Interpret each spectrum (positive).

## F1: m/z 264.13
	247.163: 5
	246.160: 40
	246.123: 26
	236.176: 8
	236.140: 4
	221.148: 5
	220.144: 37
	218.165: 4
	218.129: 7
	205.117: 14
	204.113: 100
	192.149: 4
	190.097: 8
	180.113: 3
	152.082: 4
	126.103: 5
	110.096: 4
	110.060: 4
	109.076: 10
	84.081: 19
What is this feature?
Not annotated. Eluted at 105 s.

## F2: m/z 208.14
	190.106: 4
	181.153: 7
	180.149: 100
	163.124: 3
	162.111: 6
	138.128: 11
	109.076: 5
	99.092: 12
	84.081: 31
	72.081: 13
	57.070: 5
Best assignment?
By mass alone: 138.128 C9H16N+. Eluted at 104 s.

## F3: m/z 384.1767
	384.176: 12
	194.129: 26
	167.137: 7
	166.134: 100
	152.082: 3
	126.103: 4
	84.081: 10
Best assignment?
By mass alone: 166.134 C9H16N3+, 84.081 C5H10N+. Eluted at 104 s.

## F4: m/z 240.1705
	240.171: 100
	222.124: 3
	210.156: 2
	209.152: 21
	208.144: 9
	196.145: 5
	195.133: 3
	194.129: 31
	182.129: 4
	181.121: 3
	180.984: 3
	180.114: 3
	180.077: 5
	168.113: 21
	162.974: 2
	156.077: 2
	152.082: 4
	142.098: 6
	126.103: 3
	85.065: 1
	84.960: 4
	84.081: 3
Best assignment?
By mass alone: 168.113 C8H14N3O+, 156.077 C6H10N3O2+, 152.082 C7H10N3O+, 142.098 C6H12N3O+, 84.081 C5H10N+. Eluted at 103 s.

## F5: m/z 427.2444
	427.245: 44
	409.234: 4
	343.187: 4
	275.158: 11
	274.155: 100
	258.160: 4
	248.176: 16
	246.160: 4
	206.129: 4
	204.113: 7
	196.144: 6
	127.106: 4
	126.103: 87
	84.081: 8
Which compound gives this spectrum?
By mass alone: 84.081 C5H10N+. Eluted at 104 s.

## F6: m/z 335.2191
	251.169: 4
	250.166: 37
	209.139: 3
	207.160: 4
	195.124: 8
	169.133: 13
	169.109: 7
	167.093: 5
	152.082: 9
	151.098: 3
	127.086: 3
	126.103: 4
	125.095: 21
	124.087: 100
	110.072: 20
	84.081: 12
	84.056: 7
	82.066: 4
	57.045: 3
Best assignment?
By mass alone: 169.109 C7H13N4O+, 167.093 C7H11N4O+, 152.082 C7H10N3O+, 124.087 C6H10N3+, 110.072 C5H8N3+, 84.081 C5H10N+, 84.056 C3H6N3+. Eluted at 110 s.

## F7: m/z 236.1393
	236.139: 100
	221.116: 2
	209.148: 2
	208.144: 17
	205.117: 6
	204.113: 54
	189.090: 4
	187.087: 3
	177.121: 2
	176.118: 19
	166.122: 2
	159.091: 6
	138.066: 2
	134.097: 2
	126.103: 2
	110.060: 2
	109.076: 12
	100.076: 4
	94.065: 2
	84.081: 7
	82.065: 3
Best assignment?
By mass alone: 159.091 C10H11N2+, 109.076 C6H9N2+, 100.076 C5H10NO+, 84.081 C5H10N+, 82.065 C5H8N+. Eluted at 102 s.

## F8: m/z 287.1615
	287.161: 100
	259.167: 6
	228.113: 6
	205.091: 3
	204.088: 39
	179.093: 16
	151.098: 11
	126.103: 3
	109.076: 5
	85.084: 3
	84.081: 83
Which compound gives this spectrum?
By mass alone: 151.098 C7H11N4+, 109.076 C6H9N2+, 84.081 C5H10N+. Eluted at 111 s.

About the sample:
Organism or sample type: Euphorbiaceae
MS platform: Q-Exactive Plus
Preparation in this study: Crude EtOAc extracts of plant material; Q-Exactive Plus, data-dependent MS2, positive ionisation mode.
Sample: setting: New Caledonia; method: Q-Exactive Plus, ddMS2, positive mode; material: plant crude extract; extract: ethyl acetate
Dataset: New Caledonian Euphorbiaceae part1
